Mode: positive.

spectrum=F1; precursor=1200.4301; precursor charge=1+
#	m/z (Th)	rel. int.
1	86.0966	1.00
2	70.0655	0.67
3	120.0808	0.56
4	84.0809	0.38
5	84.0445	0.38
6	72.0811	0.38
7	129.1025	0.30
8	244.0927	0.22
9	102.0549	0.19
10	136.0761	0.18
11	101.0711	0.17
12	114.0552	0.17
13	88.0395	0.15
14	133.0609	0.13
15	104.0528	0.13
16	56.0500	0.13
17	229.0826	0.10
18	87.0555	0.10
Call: By mass alone: 136.0761 C8H10NO+, 120.0808 C8H10N+, 114.0552 C5H8NO2+, 102.0549 C4H8NO2+, 101.0711 C4H9N2O+, 88.0395 C3H6NO2+, 87.0555 C3H7N2O+, 86.0966 C5H12N+, 84.0809 C5H10N+, 84.0445 C4H6NO+, 72.0811 C4H10N+, 70.0655 C4H8N+, 56.0500 C3H6N+. Possible markers: 136.0761 (tyrosine immonium), 120.0808 (phenylalanine immonium), 86.0966 (leucine or isoleucine immonium). Formula: undetermined. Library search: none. Observed at 5.0 min.

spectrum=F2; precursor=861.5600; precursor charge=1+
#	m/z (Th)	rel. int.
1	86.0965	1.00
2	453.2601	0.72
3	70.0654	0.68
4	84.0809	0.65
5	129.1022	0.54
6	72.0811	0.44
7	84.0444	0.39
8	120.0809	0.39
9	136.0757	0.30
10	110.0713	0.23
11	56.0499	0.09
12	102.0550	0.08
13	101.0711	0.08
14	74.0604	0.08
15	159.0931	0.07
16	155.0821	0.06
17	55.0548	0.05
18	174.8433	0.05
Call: By mass alone: 155.0821 C7H11N2O2+, 136.0757 C8H10NO+, 120.0809 C8H10N+, 110.0713 C5H8N3+, 102.0550 C4H8NO2+, 101.0711 C4H9N2O+, 86.0965 C5H12N+, 84.0809 C5H10N+, 84.0444 C4H6NO+, 74.0604 C3H8NO+, 72.0811 C4H10N+, 70.0654 C4H8N+, 56.0499 C3H6N+, 55.0548 C4H7+. Possible markers: 136.0757 (tyrosine immonium), 120.0809 (phenylalanine immonium), 110.0713 (histidine immonium). Formula: undetermined. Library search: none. Observed at 4.5 min.

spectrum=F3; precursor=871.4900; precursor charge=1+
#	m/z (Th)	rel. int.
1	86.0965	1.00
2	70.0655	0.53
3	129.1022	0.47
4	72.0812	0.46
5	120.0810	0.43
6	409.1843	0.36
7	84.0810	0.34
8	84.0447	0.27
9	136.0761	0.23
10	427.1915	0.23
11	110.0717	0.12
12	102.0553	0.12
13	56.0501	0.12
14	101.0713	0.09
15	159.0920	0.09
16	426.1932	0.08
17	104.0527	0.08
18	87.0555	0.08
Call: By mass alone: 159.0920 C10H11N2+, 136.0761 C8H10NO+, 120.0810 C8H10N+, 102.0553 C4H8NO2+, 101.0713 C4H9N2O+, 87.0555 C3H7N2O+, 86.0965 C5H12N+, 84.0810 C5H10N+, 84.0447 C4H6NO+, 72.0812 C4H10N+, 70.0655 C4H8N+, 56.0501 C3H6N+. Possible markers: 136.0761 (tyrosine immonium), 120.0810 (phenylalanine immonium), 86.0965 (leucine or isoleucine immonium). Formula: undetermined. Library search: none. Observed at 5.4 min.

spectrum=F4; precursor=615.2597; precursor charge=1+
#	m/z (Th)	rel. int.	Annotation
1	86.0966	1.00	C5H12N+
2	70.0655	0.90	C4H8N+
3	72.0811	0.32	C4H10N+
4	84.0809	0.18	C5H10N+
5	129.1022	0.14
6	484.2202	0.14	C19H35N5NaO6S+ (loss of C5H9NOS)
7	84.0446	0.14	C4H6NO+
8	615.2546	0.13	C24H44N6NaO7S2+ precursor
9	110.0714	0.12	C5H8N3+
10	155.0816	0.12	C7H11N2O2+
11	169.1337	0.10	C9H17N2O+
12	120.0809	0.09	C8H10N+
13	199.1803	0.09	C11H23N2O+
14	102.0549	0.09	C4H8NO2+
15	201.1228	0.08	C9H17N2O3+
16	101.0710	0.07	C4H9N2O+
17	286.1396	0.07
18	173.1286	0.06	C8H17N2O2+
Call: C24H44N6NaO7S2+; most likely C24H44N6O7S2 as [M+Na]+. No structure assigned. This ion alone may not settle the call. Observed at 2.9 min.

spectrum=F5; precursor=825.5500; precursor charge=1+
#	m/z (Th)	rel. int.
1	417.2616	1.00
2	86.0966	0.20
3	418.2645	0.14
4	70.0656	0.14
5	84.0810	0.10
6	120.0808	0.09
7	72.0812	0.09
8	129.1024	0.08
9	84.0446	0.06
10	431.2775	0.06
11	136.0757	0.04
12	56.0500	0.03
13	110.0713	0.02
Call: By mass alone: 120.0808 C8H10N+, 86.0966 C5H12N+, 84.0810 C5H10N+, 84.0446 C4H6NO+, 72.0812 C4H10N+, 70.0656 C4H8N+. Possible markers: 86.0966 (leucine or isoleucine immonium). Formula: undetermined. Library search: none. Observed at 4.5 min.

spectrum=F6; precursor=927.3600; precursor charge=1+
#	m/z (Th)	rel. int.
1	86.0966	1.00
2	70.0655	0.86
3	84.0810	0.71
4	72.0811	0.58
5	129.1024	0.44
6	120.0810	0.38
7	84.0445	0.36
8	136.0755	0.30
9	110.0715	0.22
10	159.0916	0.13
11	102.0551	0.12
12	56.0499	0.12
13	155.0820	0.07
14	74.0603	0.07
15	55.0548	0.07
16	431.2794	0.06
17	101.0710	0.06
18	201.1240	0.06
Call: By mass alone: 159.0916 C10H11N2+, 155.0820 C7H11N2O2+, 120.0810 C8H10N+, 110.0715 C5H8N3+, 102.0551 C4H8NO2+, 101.0710 C4H9N2O+, 86.0966 C5H12N+, 84.0810 C5H10N+, 84.0445 C4H6NO+, 74.0603 C3H8NO+, 72.0811 C4H10N+, 70.0655 C4H8N+, 56.0499 C3H6N+, 55.0548 C4H7+. Possible markers: 120.0810 (phenylalanine immonium), 110.0715 (histidine immonium), 86.0966 (leucine or isoleucine immonium). Formula: undetermined. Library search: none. Observed at 4.6 min.

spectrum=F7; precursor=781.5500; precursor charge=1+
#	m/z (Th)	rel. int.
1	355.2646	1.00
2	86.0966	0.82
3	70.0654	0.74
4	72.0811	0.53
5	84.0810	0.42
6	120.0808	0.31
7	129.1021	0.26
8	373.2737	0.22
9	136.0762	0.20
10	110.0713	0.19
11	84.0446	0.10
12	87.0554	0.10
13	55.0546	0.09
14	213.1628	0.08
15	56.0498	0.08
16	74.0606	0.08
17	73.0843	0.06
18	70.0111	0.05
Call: By mass alone: 136.0762 C8H10NO+, 120.0808 C8H10N+, 110.0713 C5H8N3+, 87.0554 C3H7N2O+, 86.0966 C5H12N+, 84.0810 C5H10N+, 84.0446 C4H6NO+, 74.0606 C3H8NO+, 72.0811 C4H10N+, 70.0654 C4H8N+, 56.0498 C3H6N+, 55.0546 C4H7+. Possible markers: 136.0762 (tyrosine immonium), 120.0808 (phenylalanine immonium), 110.0713 (histidine immonium). Formula: undetermined. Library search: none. Observed at 5.4 min.

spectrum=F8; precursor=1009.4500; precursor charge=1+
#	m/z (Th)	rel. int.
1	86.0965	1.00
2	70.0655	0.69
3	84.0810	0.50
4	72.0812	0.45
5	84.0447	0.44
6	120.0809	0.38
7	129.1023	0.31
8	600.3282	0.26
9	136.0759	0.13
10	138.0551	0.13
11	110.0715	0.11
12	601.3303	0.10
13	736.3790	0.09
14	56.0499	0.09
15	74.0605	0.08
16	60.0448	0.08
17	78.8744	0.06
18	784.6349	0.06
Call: By mass alone: 138.0551 C7H8NO2+, 136.0759 C8H10NO+, 120.0809 C8H10N+, 110.0715 C5H8N3+, 86.0965 C5H12N+, 84.0810 C5H10N+, 84.0447 C4H6NO+, 74.0605 C3H8NO+, 72.0812 C4H10N+, 70.0655 C4H8N+, 60.0448 C2H6NO+, 56.0499 C3H6N+. Possible markers: 120.0809 (phenylalanine immonium), 86.0965 (leucine or isoleucine immonium), 84.0810 (lysine or pipecolate immonium). Formula: undetermined. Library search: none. Observed at 5.2 min.

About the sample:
Source: Mus musculus
Instrument: Q Exactive
Extract: methanol-water (1:1)
Material: jejunum
Method: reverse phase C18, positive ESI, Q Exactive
Project: ABX 3D Mouse Plates 1-16
Keywords: 3DMouse
